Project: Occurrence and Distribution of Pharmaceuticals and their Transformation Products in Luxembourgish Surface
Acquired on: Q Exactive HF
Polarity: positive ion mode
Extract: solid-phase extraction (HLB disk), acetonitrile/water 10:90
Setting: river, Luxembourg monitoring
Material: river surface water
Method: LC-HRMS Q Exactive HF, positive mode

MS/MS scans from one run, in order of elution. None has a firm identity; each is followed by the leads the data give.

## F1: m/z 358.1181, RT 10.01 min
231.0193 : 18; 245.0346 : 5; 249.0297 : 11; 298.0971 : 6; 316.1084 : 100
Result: Precursor loses C2H2O to 316.1084. Ranked ion formulas (unconfirmed): C21H16N3O3+, score 0.33; C12H26NO7P2+, score 0.16. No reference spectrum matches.

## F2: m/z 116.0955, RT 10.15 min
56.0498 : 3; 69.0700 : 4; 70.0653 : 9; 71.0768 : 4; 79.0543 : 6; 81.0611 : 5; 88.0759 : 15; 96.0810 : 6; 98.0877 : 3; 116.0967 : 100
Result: Low-mass fragments fit 88.0759 C4H10NO+, 70.0653 C4H8N+, 69.0700 C5H9+, 56.0498 C3H6N+. Often a marker: 70.0653 (proline immonium); isomers are possible. Formula: undetermined. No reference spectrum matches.

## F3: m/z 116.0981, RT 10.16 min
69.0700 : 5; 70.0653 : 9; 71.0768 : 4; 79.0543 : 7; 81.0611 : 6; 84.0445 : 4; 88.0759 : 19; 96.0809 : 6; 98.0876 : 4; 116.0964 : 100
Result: Precursor loses H2O to 98.0876, H2O + NH3 to 81.0611, CH3NO to 71.0768. Formula: undetermined. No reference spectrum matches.

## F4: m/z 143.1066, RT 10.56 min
57.0338 : 40 C3H5O+ (loss of C5H10O); 59.0495 : 12 C3H7O+ (loss of C5H8O); 69.0337 : 93 C4H5O+ (loss of C4H10O); 71.0492 : 12 C4H7O+ (loss of C4H8O); 87.0443 : 25 C4H7O2+ (loss of C4H8); 97.0649 : 7 C6H9O+ (loss of C2H6O); 107.0857 : 7 C8H11+ (loss of 2 H2O); 115.0543 : 9; 128.0623 : 100; 143.1073 : 8 C8H15O2+ (precursor)
Result: Likely formula C8H14O2 ([M+H]+, ion C8H15O2+). Estimated probability 0.90.

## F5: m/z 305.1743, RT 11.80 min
69.0337 : 52 C4H5O+; 124.0761 : 69; 157.1016 : 52 C12H13+ (loss of C6H12O4); 164.0713 : 42; 185.1332 : 46 C14H17+ (loss of C4H8O4); 211.8555 : 42; 213.1275 : 100 C15H17O+ (loss of C3H8O3); 241.1220 : 64 C16H17O2+ (loss of C2H8O2); 259.1324 : 63 C16H19O3+ (loss of C2H6O); 305.1734 : 48 C18H25O4+ (precursor)
Result: Ion formula probably C18H25O4+. Estimated probability 0.81.

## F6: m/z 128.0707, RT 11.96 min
55.0545 : 2 C4H7+ (loss of C2H3NO2); 69.0336 : 19 C4H5O+ (loss of C2H5NO); 71.0493 : 7 C4H7O+ (loss of C2H3NO); 72.0445 : 3 C3H6NO+ (loss of C3H4O); 82.0653 : 9 C5H8N+ (loss of CH2O2); 83.0857 : 5; 86.0966 : 10; 100.0758 : 21 C5H10NO+ (loss of CO); 110.0603 : 5 C6H8NO+ (loss of H2O); 128.0708 : 100 C6H10NO2+ (precursor)
Result: Likely formula C6H9NO2 ([M+H]+, ion C6H10NO2+). Estimated probability 0.86.

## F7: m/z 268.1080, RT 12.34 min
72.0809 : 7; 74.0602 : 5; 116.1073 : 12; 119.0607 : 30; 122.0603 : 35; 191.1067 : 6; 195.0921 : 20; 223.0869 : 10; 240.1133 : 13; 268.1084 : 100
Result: Precursor loses CO to 240.1133, CH3NO to 223.0869. Ranked ion formulas (unconfirmed): C15H14N3O2+, score 0.67. The first would be C15H13N3O2 as [M+H]+. Assuming C15H14N3O2+: assigned ions: 240.1133 C14H14N3O+, 223.0869 C14H11N2O+, 195.0921 C13H11N2+, 122.0603 C7H8NO+, 119.0607 C7H7N2+, 74.0602 C3H8NO+. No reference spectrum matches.

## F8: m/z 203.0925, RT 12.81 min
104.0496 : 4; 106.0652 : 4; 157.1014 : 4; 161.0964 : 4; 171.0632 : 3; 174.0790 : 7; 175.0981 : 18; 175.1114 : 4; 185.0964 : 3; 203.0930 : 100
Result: Metamitron, Cc1nnc(-c2ccccc2)c(=O)n1N; C10H10N4O, [M+H]+. No standard was run.

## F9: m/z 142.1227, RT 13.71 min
55.0545 : 4 C4H7+ (loss of C4H9NO); 60.0447 : 36 C2H6NO+ (loss of C6H10); 69.0700 : 2 C5H9+ (loss of C3H7NO); 72.0445 : 2 C3H6NO+ (loss of C5H10); 83.0857 : 13 C6H11+ (loss of C2H5NO); 86.0601 : 3 C4H8NO+ (loss of C4H8); 86.0965 : 3 C5H12N+ (loss of C3H4O); 97.1013 : 3 C7H13+ (loss of CH3NO); 100.1122 : 2 C6H14N+ (loss of C2H2O); 142.1229 : 100 C8H16NO+ (precursor)
Result: Likely formula C8H15NO ([M+H]+, ion C8H16NO+). Estimated probability 0.88.
Possible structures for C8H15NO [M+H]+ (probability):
N-Cyclohexylacetamide, CC(=O)NC1CCCCC1: 47%
not listed: 53%

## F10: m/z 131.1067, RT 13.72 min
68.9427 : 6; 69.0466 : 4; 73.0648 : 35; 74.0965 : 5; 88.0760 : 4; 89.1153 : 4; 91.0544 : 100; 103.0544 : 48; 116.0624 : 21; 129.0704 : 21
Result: Likely formula C7H14O2 ([M+H]+, ion C7H15O2+).

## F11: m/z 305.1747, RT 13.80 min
227.1430 : 33 C16H19O+ (loss of C2H6O3); 241.1229 : 30 C16H17O2+ (loss of C2H8O2); 241.1594 : 29 C17H21O+ (loss of CH2O2 + H2O); 245.1541 : 46 C16H21O2+ (loss of C2H4O2); 259.1336 : 41 C16H19O3+ (loss of C2H6O); 269.1537 : 34 C18H21O2+ (loss of 2 H2O); 287.1255 : 40; 287.1644 : 53 C18H23O3+ (loss of H2O); 287.2126 : 97; 305.1748 : 100 C18H25O4+ (precursor)
Result: The ion is C18H25O4+. Estimated probability 1.00.

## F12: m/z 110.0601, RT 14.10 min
59.9304 : 2; 65.0388 : 2 C5H5+ (loss of CH3NO); 67.0544 : 6 C5H7+ (loss of HNCO); 68.0578 : 11; 81.0702 : 1; 82.0653 : 10 C5H8N+ (loss of CO); 82.0734 : 5; 92.0496 : 1 C6H6N+ (loss of H2O); 96.0446 : 6 C5H6NO+ (loss of CH2); 110.0603 : 100 C6H8NO+ (precursor)
Result: Likely formula C6H7NO ([M+H]+, ion C6H8NO+). Estimated probability 0.85.
Possible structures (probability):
1-Methyl-2-pyridone, Cn1ccccc1=O as [M+H]+: 23%
1-methylpyridin-1-ium-3-ol, C[n+]1cccc(O)c1 as [M]+: 4%
not listed: 73%

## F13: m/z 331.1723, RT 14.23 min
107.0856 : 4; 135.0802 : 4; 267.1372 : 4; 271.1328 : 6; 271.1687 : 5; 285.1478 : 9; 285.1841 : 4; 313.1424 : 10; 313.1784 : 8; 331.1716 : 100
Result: Ion formula probably C14H28NaO7+. Another ion of the same compound would help confirm this.

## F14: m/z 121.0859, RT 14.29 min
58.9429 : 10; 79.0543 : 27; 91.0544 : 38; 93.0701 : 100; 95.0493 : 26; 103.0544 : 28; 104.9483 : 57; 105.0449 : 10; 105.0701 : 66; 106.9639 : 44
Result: Ion formula probably C5H13O3+. Some main peaks are unassigned, so the spectrum may be mixed.

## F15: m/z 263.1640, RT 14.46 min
191.0343 : 54; 203.1072 : 20 C13H15O2+ (loss of C3H8O); 203.1434 : 25 C14H19O+ (loss of C2H4O2); 217.1227 : 23 C14H17O2+ (loss of C2H6O); 217.1589 : 40 C15H21O+ (loss of CH2O2); 245.0813 : 20; 245.1172 : 24; 245.1538 : 65 C16H21O2+ (loss of H2O); 249.0238 : 28; 263.1642 : 100 C16H23O3+ (precursor)
Result: Likely formula C16H22O3 ([M+H]+, ion C16H23O3+). Estimated probability 0.72.
